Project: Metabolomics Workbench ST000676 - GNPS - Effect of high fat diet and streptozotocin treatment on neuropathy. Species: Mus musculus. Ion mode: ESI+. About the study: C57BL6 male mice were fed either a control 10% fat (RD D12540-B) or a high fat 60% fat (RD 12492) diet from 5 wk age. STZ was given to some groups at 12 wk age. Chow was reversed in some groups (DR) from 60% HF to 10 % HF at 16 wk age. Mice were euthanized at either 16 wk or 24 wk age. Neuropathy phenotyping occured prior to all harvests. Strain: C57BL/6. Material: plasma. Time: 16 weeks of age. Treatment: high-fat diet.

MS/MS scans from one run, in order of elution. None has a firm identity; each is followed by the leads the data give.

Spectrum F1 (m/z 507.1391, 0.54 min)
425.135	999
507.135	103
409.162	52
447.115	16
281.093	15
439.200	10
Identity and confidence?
Formula candidates: C23H29ClNaO9+, score 0.14. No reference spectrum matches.

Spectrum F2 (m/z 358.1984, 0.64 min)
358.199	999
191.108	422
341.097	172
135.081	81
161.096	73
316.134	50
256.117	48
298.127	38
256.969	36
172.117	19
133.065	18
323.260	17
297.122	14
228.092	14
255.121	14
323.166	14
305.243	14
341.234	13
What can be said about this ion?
[M+NH4]+ of C21H24O4, probably Bisphenol A diglycidyl ether, CC(C)(c1ccc(OCC2CO2)cc1)c1ccc(OCC2CO2)cc1. Likely class: Benzene and substituted derivatives. This scan alone may not settle the call. (p = 0.73).
Peak formulas, by exact mass: m/z 133.065 C9H9O+ | m/z 135.081 C9H11O+ | m/z 161.096 C11H13O+ | m/z 191.108 C12H15O2+ (piece *C(C)(C)c1ccc(OCC2CO2)cc1) | m/z 358.199 precursor
Candidates for C21H24O4 [M+NH4]+, with the chance of each: Bisphenol A diglycidyl ether, CC(C)(c1ccc(OCC2CO2)cc1)c1ccc(OCC2CO2)cc1, p=0.73 | none of these, p=0.27

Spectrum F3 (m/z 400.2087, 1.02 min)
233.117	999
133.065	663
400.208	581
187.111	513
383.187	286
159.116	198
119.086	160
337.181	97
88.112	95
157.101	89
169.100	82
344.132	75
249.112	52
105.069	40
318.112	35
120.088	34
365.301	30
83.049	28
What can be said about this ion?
By mass alone: 157.101 C12H13+, 119.086 C9H11+, 88.112 C5H14N+. Formula candidates: C23H30NO5+, score 0.17. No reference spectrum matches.

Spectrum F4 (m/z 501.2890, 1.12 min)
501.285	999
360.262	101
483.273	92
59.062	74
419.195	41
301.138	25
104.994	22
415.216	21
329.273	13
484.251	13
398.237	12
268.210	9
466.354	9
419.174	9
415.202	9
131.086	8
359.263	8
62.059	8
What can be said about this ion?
By mass alone: 131.086 C10H11+, 62.059 C2H8NO+. Formula: undetermined. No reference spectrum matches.

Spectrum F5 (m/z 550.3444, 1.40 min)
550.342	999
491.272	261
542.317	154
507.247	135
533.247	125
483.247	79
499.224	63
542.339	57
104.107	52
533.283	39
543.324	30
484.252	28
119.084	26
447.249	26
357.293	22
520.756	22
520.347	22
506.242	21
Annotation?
Mass differences fit C3H9N to 491.272. By mass alone: 104.107 C5H14NO+. Formula: undetermined. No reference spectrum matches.

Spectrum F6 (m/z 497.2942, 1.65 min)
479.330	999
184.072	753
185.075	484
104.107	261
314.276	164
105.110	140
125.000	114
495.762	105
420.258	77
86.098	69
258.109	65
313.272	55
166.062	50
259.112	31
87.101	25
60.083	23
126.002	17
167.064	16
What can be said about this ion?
By mass alone: 104.107 C5H14NO+, 86.098 C5H12N+. Formula: undetermined. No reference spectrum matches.

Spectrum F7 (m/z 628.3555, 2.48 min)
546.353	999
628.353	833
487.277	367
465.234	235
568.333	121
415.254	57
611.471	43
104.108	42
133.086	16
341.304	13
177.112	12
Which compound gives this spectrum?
Mass differences fit C2H4O2 to 568.333. Formula: undetermined. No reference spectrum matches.

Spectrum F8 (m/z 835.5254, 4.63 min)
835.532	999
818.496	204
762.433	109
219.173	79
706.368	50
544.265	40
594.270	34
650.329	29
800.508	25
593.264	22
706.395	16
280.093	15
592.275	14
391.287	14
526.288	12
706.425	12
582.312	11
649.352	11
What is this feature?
Mass differences fit NH3 to 818.496. Formula: undetermined. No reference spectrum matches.
